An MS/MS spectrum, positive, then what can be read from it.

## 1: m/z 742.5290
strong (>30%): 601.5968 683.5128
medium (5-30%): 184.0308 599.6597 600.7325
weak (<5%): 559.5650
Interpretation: Ion formula probably C41H75NO8P+. What was isolated is the M+2 isotope of that ion. Elutes at 53.7 min.

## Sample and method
Organism: Homo sapiens
Mass spectrometer: LTQ Orbitrap Velos
Preparation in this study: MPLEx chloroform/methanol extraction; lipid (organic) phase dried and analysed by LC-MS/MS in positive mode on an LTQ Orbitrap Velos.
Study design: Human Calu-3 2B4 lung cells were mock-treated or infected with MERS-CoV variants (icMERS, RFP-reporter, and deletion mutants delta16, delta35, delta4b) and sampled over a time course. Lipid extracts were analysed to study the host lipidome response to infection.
Sample: material: Calu-3 2B4 cells; method: lipidomics, positive mode; treatment: MERS-CoV delta35 mutant infection; time: 3 hours
Study: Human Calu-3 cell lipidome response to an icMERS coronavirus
